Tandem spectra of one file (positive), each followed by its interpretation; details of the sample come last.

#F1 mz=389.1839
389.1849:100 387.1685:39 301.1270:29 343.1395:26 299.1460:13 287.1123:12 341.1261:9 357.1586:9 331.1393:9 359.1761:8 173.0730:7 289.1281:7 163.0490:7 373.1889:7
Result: Best ion formula, uncertain: C22H26N2NaO3+. Another ion of the same compound would help confirm this. Retention time: 0.8 min.

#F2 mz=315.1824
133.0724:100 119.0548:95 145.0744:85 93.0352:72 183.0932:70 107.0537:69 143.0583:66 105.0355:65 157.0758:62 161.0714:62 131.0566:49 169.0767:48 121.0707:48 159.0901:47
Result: Fragments with one fitting formula: 157.0758 C10H9N2+. Retention time: 2.1 min.

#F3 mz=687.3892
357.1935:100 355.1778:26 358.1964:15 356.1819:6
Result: Formula candidates: C34H59N2O10S+ (score 0.18, explains 100%). Retention time: 3.5 min.

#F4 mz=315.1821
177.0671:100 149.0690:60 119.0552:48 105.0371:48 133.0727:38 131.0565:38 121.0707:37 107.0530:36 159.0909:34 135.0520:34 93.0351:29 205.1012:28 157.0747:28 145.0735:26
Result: No confident match or formula. Retention time: 4.7 min.

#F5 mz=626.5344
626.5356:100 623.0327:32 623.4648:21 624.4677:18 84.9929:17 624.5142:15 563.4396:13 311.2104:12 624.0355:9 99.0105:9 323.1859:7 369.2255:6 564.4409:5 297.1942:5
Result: Unassigned. Retention time: 10.4 min.

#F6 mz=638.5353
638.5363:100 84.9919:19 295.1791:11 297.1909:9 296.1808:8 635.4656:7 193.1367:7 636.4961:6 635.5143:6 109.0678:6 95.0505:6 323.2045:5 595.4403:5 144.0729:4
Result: Unassigned. Retention time: 10.5 min.

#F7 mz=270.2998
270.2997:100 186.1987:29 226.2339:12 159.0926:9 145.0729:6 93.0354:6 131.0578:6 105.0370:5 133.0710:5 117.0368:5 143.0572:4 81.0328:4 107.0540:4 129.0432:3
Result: Unassigned. Retention time: 11.3 min.

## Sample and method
Species: Sarcophyton glaucum
Instrument: maXis
Run details: latitude and longitude as deposited: 7.08 N, 134.26 E; extract: dichloromethane-methanol (1:1); strain: S. glaucum clade D; setting: Turtle Cove; method: C18 reverse phase, ESI positive, maXis; material: soft coral crude extract
Project: Sarcophyton coral samples from Palau
Keywords: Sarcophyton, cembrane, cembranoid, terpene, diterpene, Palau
